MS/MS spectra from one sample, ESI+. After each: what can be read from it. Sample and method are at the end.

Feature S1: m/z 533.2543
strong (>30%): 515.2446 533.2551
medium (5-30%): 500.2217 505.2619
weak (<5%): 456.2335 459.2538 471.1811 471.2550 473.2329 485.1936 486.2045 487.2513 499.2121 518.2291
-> Likely formula C33H32N4O3 ([M+H]+, ion C33H33N4O3+). Retention time: 7.7 min.
Peak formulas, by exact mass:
471.2550: C32H31N4+ (loss of CH2O3)
487.2513: C32H31N4O+ (loss of CH2O2)
500.2217: C32H28N4O2+•
505.2619: C32H33N4O2+ (loss of CO)
515.2446: C33H31N4O2+ (loss of H2O)
533.2551: C33H33N4O3+ precursor

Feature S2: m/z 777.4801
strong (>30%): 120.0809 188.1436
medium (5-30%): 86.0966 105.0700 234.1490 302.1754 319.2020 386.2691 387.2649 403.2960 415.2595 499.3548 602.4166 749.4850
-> Likely formula C44H64N4O8 ([M+H]+, ion C44H65N4O8+). Likely class: Peptidomimetics. Retention time: 7.7 min.
Peak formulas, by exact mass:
86.0966: C5H12N+
105.0700: C8H9+
120.0809: C8H10N+
188.1436: C13H18N+
234.1490: C14H20NO2+
302.1754: C18H24NO3+
319.2020: C18H27N2O3+
386.2691: C24H36NO3+
387.2649: C23H35N2O3+
403.2960: C24H39N2O3+
415.2595: C24H35N2O4+
499.3548: C30H47N2O4+
602.4166: C34H56N3O6+
749.4850: C43H65N4O7+ (loss of CO)

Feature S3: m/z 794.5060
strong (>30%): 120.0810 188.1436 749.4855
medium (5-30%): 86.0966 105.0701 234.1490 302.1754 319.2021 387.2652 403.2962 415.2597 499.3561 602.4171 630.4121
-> Likely formula C44H64N4O8 ([M+NH4]+, ion C44H68N5O8+). Retention time: 7.7 min.
Peak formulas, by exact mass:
86.0966: C5H12N+
105.0701: C8H9+
120.0810: C8H10N+
188.1436: C13H18N+
234.1490: C14H20NO2+
302.1754: C18H24NO3+
319.2021: C18H27N2O3+
387.2652: C23H35N2O3+
403.2962: C24H39N2O3+
415.2597: C24H35N2O4+
602.4171: C34H56N3O6+
630.4121: C35H56N3O7+
749.4855: C43H65N4O7+ (loss of CH3NO)

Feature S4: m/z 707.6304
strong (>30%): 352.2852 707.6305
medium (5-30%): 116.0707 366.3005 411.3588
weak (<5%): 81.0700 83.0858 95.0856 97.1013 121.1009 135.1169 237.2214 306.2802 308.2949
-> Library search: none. Formula candidates: C43H83N2O5+ 0.45. Small ions: 116.0707 C5H10NO2+, 97.1013 C7H13+, 83.0858 C6H11+. Retention time: 7.7 min.

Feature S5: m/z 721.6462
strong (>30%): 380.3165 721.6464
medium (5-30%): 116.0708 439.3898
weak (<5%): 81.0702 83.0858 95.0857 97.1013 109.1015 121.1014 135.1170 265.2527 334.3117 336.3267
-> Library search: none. Formula candidates: C44H85N2O5+ 0.39. Small ions: 116.0708 C5H10NO2+, 97.1013 C7H13+, 95.0857 C7H11+, 83.0858 C6H11+. Retention time: 7.7 min.

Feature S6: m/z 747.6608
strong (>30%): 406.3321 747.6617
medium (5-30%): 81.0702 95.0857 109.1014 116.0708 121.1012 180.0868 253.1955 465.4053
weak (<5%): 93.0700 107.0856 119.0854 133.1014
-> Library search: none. Formula candidates: C46H87N2O5+ 0.35. Small ions: 133.1014 C10H13+, 121.1012 C9H13+, 119.0854 C9H11+, 116.0708 C5H10NO2+, 109.1014 C8H13+, 107.0856 C8H11+, 95.0857 C7H11+, 93.0700 C7H9+, 81.0702 C6H9+. Retention time: 7.7 min.

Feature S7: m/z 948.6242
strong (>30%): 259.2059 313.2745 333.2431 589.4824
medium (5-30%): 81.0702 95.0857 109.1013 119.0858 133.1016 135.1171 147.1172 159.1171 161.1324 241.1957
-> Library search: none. Formula: undetermined. Small ions: 161.1324 C12H17+, 159.1171 C12H15+, 147.1172 C11H15+, 135.1171 C10H15+, 133.1016 C10H13+, 119.0858 C9H11+, 109.1013 C8H13+, 95.0857 C7H11+, 81.0702 C6H9+. Retention time: 7.7 min.

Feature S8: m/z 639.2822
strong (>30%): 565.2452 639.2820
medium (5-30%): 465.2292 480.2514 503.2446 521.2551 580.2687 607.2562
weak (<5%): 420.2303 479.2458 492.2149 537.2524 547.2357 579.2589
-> Ion formula probably C36H39N4O7+. Retention time: 7.7 min.
Peak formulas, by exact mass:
537.2524: C32H33N4O4+
547.2357: C33H31N4O4+ (loss of C3H8O3)
565.2452: C33H33N4O5+ (loss of C3H6O2)
607.2562: C35H35N4O6+ (loss of CH4O)
639.2820: C36H39N4O7+ precursor

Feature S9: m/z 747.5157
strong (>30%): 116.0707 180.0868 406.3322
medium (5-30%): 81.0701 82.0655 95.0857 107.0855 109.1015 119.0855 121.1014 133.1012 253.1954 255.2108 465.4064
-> Ion formula probably C40H76O10P+. This scan alone may not settle the call. Retention time: 7.7 min.

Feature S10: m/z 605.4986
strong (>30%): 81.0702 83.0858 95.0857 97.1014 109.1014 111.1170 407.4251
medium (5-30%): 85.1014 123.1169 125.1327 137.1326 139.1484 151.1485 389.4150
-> [M+H]+ of C34H68O8; a weak lead is CC(O)CCCCCCCCCCCCCCCCCCCCCCCC(O)CCOC1OC(CO)C(O)C(O)C1O or something close to it. Likely class: Fatty Acyls. Retention time: 7.8 min.
Peak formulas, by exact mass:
81.0702: C6H9+
83.0858: C6H11+
85.1014: C6H13+
95.0857: C7H11+
97.1014: C7H13+
109.1014: C8H13+
111.1170: C8H15+
123.1169: C9H15+
125.1327: C9H17+
137.1326: C10H17+
139.1484: C10H19+
151.1485: C11H19+
407.4251: C28H55O+
Candidates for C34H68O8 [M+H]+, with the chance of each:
CC(O)CCCCCCCCCCCCCCCCCCCCCCCC(O)CCOC1OC(CO)C(O)C(O)C1O (0.55)
CC(CCCCCCCCCCCCCCCCCCCCCCCC(O)CCO)OC1OC(CO)C(O)C(O)C1O (in silico) (0.03)
not listed (0.42)

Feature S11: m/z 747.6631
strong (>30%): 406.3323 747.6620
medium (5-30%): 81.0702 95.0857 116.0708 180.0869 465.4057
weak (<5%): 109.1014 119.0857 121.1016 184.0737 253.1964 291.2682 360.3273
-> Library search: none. Formula candidates: C46H87N2O5+ 0.24. Small ions: 121.1016 C9H13+, 119.0857 C9H11+, 116.0708 C5H10NO2+, 109.1014 C8H13+, 95.0857 C7H11+, 81.0702 C6H9+. Retention time: 7.8 min.

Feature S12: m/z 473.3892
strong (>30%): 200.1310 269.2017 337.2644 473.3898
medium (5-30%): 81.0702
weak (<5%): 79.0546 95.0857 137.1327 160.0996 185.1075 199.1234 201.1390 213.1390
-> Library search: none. Formula candidates: C33H49N2+ 0.87. Under C33H49N2+: fragment formulas: 337.2644 C23H33N2+, 269.2017 C18H25N2+, 95.0857 C7H11+, 81.0702 C6H9+. Retention time: 7.8 min.

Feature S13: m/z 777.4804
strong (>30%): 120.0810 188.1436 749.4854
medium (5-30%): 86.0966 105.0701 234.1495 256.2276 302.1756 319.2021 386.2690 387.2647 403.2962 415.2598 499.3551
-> Likely formula C44H64N4O8 ([M+H]+, ion C44H65N4O8+). Likely class: Peptidomimetics. Retention time: 7.8 min.
Peak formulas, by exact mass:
86.0966: C5H12N+
105.0701: C8H9+
120.0810: C8H10N+
188.1436: C13H18N+
234.1495: C14H20NO2+
256.2276: C15H30NO2+
302.1756: C18H24NO3+
319.2021: C18H27N2O3+
386.2690: C24H36NO3+
387.2647: C23H35N2O3+
403.2962: C24H39N2O3+
415.2598: C24H35N2O4+
749.4854: C43H65N4O7+ (loss of CO)

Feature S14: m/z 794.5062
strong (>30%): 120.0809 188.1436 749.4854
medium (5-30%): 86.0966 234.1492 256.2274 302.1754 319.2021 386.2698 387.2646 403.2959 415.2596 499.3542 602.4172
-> Likely formula C44H64N4O8 ([M+NH4]+, ion C44H68N5O8+). Retention time: 7.8 min.
Peak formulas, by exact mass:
86.0966: C5H12N+
120.0809: C8H10N+
188.1436: C13H18N+
234.1492: C14H20NO2+
256.2274: C15H30NO2+
302.1754: C18H24NO3+
319.2021: C18H27N2O3+
386.2698: C24H36NO3+
387.2646: C23H35N2O3+
403.2959: C24H39N2O3+
415.2596: C24H35N2O4+
499.3542: C30H47N2O4+
602.4172: C34H56N3O6+
749.4854: C43H65N4O7+ (loss of CH3NO)

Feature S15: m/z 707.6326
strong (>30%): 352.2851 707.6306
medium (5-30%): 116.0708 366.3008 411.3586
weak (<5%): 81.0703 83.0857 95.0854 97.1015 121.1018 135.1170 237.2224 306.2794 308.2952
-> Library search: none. Formula candidates: C43H83N2O5+ 0.12. Small ions: 116.0708 C5H10NO2+, 97.1015 C7H13+, 83.0857 C6H11+. Retention time: 7.8 min.

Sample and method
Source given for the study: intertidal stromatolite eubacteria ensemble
Acquired on: Q Exactive
Preparation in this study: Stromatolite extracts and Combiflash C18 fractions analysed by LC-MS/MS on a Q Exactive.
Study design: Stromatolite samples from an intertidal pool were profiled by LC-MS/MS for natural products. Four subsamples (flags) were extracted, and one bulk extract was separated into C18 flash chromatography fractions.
Material: stromatolite
Setting: intertidal pool
Flag: 7
Title: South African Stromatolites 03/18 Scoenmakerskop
